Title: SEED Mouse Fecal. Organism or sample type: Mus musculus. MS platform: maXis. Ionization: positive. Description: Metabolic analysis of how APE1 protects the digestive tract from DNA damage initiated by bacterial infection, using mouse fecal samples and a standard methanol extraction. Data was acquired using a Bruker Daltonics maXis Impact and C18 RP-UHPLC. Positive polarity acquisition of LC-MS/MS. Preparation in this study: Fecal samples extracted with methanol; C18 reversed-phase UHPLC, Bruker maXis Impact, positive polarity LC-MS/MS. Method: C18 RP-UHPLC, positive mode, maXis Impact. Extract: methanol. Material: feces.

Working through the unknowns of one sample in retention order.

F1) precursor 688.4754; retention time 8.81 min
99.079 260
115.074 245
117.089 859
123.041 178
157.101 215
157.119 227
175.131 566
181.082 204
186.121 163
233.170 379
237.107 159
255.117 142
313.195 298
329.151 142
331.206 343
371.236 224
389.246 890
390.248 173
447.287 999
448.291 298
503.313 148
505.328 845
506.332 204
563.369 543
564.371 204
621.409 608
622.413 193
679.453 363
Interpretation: Low-mass fragments fit 157.101 C12H13+.

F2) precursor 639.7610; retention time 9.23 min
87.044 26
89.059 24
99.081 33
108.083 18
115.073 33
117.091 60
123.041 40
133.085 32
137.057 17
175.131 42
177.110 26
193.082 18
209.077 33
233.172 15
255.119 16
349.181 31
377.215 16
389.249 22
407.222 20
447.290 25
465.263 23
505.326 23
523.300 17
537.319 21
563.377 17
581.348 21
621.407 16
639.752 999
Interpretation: Low-mass fragments fit 99.081 C6H11O+, 89.059 C4H9O2+, 87.044 C4H7O2+. Commonly read as 89.059 (polyethylene glycol unit), though other structures fit.

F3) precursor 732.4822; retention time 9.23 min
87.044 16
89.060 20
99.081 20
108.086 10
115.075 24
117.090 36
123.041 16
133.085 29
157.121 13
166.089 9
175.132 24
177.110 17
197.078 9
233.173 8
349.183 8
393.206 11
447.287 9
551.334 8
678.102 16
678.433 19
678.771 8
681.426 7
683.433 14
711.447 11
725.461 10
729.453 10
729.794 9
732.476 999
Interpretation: Low-mass fragments fit 99.081 C6H11O+, 89.060 C4H9O2+, 87.044 C4H7O2+. Commonly read as 89.060 (polyethylene glycol unit), though other structures fit.

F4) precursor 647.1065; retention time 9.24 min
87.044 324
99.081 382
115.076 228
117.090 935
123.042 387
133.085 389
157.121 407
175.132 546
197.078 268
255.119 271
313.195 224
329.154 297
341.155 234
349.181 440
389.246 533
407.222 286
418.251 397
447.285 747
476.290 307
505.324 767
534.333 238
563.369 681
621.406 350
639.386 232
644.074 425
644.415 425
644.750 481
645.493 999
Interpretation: Low-mass fragments fit 99.081 C6H11O+, 87.044 C4H7O2+.

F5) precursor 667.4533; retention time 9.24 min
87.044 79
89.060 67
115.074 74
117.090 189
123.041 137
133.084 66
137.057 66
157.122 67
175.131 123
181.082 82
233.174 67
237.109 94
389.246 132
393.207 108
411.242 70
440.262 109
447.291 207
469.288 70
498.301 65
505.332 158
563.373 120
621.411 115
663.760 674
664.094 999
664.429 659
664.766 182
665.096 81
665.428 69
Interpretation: Neutral losses: C2H6O to 621.411. Low-mass fragments fit 89.060 C4H9O2+, 87.044 C4H7O2+.

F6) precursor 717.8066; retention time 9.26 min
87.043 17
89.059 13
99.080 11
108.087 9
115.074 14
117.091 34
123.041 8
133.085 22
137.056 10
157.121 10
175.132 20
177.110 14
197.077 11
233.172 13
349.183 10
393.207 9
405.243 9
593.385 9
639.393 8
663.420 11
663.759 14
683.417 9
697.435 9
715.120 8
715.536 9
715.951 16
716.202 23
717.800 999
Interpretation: Low-mass fragments fit 117.091 C6H13O2+, 89.059 C4H9O2+, 87.043 C4H7O2+. Commonly read as 89.059 (polyethylene glycol unit), though other structures fit.

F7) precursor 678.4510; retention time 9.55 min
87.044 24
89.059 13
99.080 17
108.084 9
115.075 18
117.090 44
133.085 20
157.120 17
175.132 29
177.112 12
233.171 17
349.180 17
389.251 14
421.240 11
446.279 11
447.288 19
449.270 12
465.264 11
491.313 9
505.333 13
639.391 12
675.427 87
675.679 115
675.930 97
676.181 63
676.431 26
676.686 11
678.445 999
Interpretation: Low-mass fragments fit 89.059 C4H9O2+, 87.044 C4H7O2+.

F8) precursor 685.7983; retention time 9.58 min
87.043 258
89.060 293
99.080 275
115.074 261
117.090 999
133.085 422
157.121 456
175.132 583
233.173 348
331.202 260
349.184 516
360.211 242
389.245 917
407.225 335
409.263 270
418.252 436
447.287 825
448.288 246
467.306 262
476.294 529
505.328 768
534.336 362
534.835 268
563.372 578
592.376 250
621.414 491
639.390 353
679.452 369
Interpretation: Low-mass fragments fit 89.060 C4H9O2+, 87.043 C4H7O2+. Commonly read as 89.060 (polyethylene glycol unit), though other structures fit.

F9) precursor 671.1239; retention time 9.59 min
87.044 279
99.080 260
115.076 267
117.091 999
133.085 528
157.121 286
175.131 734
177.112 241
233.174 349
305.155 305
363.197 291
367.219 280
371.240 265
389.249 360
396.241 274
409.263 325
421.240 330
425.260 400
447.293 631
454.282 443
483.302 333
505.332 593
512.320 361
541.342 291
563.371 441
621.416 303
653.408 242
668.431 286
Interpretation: Low-mass fragments fit 115.076 C6H11O2+, 87.044 C4H7O2+.

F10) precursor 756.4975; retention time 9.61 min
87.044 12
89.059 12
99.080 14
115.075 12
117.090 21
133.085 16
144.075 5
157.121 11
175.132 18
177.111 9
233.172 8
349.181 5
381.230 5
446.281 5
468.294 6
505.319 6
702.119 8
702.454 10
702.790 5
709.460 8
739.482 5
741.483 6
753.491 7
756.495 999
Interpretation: Low-mass fragments fit 89.059 C4H9O2+, 87.044 C4H7O2+. Commonly read as 89.059 (polyethylene glycol unit), though other structures fit.

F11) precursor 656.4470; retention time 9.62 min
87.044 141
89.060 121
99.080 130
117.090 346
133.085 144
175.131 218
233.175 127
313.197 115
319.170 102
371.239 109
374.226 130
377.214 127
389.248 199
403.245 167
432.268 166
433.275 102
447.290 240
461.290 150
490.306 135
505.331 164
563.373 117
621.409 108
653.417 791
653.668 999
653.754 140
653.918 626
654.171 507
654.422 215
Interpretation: Neutral losses: H2O + NH3 to 621.409. Low-mass fragments fit 89.060 C4H9O2+, 87.044 C4H7O2+.

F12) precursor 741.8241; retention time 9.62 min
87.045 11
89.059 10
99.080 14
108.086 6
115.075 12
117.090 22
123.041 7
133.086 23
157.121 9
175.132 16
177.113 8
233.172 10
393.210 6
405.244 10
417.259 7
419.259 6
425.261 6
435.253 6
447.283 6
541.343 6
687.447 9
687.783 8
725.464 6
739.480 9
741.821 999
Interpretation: Low-mass fragments fit 89.059 C4H9O2+, 87.045 C4H7O2+. Commonly read as 89.059 (polyethylene glycol unit), though other structures fit.

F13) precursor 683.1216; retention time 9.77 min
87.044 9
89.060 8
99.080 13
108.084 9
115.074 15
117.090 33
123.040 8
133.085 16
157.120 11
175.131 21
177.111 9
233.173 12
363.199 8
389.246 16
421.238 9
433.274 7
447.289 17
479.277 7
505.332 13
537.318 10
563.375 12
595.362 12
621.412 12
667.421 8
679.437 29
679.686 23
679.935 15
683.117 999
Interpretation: Low-mass fragments fit 89.060 C4H9O2+, 87.044 C4H7O2+. Commonly read as 89.060 (polyethylene glycol unit), though other structures fit.

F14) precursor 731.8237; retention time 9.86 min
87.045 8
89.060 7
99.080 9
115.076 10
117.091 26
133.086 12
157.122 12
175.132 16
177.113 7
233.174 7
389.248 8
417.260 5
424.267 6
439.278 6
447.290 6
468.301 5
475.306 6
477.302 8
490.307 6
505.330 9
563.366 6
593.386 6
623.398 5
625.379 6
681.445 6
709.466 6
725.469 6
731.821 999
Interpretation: Low-mass fragments fit 133.086 C6H13O3+, 115.076 C6H11O2+, 87.045 C4H7O2+. Commonly read as 133.086 (polyethylene glycol unit), though other structures fit.

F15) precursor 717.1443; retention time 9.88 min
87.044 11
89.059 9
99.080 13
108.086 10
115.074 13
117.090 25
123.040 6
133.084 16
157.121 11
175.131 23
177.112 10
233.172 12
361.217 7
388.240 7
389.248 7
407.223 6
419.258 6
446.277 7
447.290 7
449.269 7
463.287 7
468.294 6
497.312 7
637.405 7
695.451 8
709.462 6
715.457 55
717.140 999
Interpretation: Low-mass fragments fit 89.059 C4H9O2+, 87.044 C4H7O2+. Commonly read as 89.059 (polyethylene glycol unit), though other structures fit.

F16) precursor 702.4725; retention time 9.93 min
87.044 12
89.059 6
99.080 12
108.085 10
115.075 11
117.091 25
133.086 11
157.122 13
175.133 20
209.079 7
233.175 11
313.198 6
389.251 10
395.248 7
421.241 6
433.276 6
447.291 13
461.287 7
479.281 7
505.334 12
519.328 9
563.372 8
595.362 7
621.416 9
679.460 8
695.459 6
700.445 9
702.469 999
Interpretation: Low-mass fragments fit 133.086 C6H13O3+, 115.075 C6H11O2+, 87.044 C4H7O2+. Commonly read as 133.086 (polyethylene glycol unit), though other structures fit.

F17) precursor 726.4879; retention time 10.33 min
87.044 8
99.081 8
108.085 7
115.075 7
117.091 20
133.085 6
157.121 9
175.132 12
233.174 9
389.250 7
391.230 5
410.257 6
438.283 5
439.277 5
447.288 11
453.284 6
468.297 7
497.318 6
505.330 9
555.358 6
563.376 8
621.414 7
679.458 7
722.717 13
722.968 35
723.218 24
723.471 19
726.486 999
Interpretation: Low-mass fragments fit 99.081 C6H11O+, 87.044 C4H7O2+.

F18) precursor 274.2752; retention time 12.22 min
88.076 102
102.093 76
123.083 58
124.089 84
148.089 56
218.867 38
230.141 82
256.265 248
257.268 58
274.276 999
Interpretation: Neutral losses: H2O to 256.265. Tentative composition C16H36NO2+. This scan alone may not settle the call.

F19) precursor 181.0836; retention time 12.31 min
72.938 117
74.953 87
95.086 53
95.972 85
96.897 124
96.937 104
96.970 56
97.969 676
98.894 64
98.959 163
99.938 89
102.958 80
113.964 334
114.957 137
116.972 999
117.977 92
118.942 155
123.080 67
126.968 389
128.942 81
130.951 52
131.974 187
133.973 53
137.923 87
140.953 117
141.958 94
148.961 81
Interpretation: Reads as inorganic or metal-containing ion. This scan alone may not settle the call.
